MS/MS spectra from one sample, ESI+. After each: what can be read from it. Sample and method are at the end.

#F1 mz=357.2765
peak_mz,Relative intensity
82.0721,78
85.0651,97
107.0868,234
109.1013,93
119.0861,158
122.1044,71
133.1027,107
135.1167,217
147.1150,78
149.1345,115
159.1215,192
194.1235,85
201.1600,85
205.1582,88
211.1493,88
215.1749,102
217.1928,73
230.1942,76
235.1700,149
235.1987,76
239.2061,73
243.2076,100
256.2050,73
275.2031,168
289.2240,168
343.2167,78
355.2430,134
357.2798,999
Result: Low-mass fragments fit 135.1167 C10H15+, 119.0861 C9H11+, 109.1013 C8H13+, 85.0651 C5H9O+. Formula: undetermined. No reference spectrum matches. tR 9.5 min.

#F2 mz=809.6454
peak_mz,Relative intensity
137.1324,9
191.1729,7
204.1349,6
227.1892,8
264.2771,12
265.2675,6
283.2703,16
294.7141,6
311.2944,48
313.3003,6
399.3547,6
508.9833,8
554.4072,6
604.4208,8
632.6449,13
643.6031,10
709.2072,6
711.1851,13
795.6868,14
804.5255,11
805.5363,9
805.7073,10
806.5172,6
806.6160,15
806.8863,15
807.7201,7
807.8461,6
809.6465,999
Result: Best ion formula, uncertain: C46H90NaO9+. This ion alone may not settle the call. tR 9.6 min.

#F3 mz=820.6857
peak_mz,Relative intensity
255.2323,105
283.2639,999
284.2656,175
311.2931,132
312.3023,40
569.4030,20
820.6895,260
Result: Best ion formula, uncertain: C46H94NO10+. Estimated probability 0.70. tR 9.9 min.
Chance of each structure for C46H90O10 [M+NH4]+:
- CCCCCCCCCCCCCCCC(=O)OCCOCCOCCOCCOCCOCCOCCOC(=O)CCCCCCCCCCCCCCC, p=0.53
- not listed, p=0.47
Annotated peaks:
- m/z 255.2323 C16H31O2+
- m/z 283.2639 C18H35O2+
- m/z 820.6895 C46H94NO10+ precursor

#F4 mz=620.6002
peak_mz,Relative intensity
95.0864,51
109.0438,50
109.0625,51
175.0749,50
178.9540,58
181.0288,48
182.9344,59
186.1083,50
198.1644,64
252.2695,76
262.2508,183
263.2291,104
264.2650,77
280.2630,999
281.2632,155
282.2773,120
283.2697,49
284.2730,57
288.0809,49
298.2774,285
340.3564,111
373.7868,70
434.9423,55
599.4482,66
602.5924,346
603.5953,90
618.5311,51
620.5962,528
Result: Best ion formula, uncertain: C40H78NO3+. tR 10.1 min.

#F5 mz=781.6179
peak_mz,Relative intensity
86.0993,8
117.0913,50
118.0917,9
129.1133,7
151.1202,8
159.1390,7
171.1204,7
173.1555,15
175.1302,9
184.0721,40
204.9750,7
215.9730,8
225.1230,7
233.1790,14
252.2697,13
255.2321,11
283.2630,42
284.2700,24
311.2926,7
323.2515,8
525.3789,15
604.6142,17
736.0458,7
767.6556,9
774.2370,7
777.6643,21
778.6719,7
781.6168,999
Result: Low-mass fragments fit 129.1133 C5H13N4+, 117.0913 C6H13O2+. Formula: undetermined. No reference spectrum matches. tR 10.1 min.

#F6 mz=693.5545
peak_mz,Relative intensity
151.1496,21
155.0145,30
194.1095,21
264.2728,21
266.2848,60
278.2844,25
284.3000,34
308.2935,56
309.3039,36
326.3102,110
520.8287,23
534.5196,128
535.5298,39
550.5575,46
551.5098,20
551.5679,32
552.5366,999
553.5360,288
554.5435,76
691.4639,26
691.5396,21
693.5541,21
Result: Likely the lipid PE-Cer 35:0;O3 (C37H77N2O7P, [M+H]+). Estimated probability 0.89. tR 10.1 min.
Annotated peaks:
- m/z 266.2848 C18H36N+
- m/z 550.5575 C36H72NO2+
- m/z 552.5366 C35H70NO3+
- m/z 693.5541 C37H78N2O7P+ precursor

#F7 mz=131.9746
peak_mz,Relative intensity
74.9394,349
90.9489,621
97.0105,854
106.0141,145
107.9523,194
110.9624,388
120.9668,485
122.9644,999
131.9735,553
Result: Reads as inorganic or metal-containing ion. Estimated probability 0.65. tR 10.3 min.

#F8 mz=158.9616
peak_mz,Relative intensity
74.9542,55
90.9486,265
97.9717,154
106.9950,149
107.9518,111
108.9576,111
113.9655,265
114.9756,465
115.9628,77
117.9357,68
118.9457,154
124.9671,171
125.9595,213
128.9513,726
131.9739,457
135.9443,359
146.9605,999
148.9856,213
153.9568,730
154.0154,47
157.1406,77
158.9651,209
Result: Reads as inorganic or metal-containing ion. Estimated probability 0.80. tR 11.3 min.

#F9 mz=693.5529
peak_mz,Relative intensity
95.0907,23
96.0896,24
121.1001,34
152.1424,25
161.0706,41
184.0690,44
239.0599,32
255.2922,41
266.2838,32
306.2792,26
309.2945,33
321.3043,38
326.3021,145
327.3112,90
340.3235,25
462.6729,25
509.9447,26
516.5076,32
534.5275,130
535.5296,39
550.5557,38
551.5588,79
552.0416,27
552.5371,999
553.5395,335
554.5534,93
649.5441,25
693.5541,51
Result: Likely the lipid PE-Cer 35:0;O3 (C37H77N2O7P, [M+H]+). Estimated probability 0.87. tR 11.7 min.
Annotated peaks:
- m/z 161.0706 C9H9N2O+
- m/z 534.5275 C35H68NO2+
- m/z 552.5371 C35H70NO3+
- m/z 554.5534 C35H72NO3+
- m/z 693.5541 C37H78N2O7P+ precursor

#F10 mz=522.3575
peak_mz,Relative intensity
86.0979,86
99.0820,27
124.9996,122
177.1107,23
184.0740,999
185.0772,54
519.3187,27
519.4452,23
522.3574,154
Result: The ion is C26H53NO7P+. Likely class: Glycerophospholipids. This scan alone may not settle the call. Estimated probability 0.98. tR 11.7 min.
Annotated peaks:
- m/z 124.9996 C2H6O4P+
- m/z 184.0740 C5H15NO4P+

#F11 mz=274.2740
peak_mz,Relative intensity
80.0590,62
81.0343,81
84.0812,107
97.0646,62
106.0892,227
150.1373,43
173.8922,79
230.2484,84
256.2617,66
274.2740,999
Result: The ion is C16H36NO2+. tR 12.0 min.

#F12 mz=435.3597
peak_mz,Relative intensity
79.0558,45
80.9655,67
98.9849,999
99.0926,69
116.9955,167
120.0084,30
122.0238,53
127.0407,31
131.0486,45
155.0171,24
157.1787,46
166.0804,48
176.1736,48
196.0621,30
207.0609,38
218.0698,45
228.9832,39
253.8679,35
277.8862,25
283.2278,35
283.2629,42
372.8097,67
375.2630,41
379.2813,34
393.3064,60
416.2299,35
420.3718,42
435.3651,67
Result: Tentatively Tris(2-ethylhexyl)phosphate, CCCCC(CC)COP(=O)(OCC(CC)CCCC)OCC(CC)CCCC or a related isomer (C24H51O4P, [M+H]+). Likely class: Organic phosphoric acids and derivatives. Estimated probability 0.56. tR 12.0 min.
Chance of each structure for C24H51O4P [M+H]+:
- Tris(2-ethylhexyl)phosphate, CCCCC(CC)COP(=O)(OCC(CC)CCCC)OCC(CC)CCCC, p=0.36
- didodecyl hydrogen phosphate, CCCCCCCCCCCCOP(=O)(O)OCCCCCCCCCCCC, p=0.04
- trioctyl phosphate, CCCCCCCCOP(=O)(OCCCCCCCC)OCCCCCCCC, p=0.03
- not listed, p=0.57
Annotated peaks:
- m/z 98.9849 H4O4P+
- m/z 435.3651 C24H52O4P+ precursor

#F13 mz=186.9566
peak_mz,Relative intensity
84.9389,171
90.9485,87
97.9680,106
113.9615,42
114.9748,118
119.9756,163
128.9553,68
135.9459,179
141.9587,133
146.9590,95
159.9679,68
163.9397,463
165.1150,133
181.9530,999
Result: Reads as inorganic or metal-containing ion. Estimated probability 0.80. tR 12.6 min.

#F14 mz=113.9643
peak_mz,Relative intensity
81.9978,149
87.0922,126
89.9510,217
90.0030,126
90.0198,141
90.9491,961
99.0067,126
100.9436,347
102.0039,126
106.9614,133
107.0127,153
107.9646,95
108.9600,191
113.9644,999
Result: Reads as inorganic or metal-containing ion. Estimated probability 0.80. tR 12.9 min.

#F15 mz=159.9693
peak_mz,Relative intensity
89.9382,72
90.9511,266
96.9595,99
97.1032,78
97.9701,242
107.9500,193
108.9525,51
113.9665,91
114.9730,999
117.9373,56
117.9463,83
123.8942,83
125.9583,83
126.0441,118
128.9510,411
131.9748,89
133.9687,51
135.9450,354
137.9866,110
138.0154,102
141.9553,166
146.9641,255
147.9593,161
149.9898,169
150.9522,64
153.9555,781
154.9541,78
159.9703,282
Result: Reads as inorganic or metal-containing ion. Estimated probability 0.80. tR 13.0 min.

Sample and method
Source: Homo sapiens
Mass spectrometer: maXis
Study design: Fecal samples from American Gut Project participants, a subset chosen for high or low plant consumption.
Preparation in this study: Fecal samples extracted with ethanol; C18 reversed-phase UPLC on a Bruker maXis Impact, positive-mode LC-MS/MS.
Material: feces
Method: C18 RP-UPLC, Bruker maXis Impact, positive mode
Extract: ethanol
Dataset: AGP high/low plant consumption subset
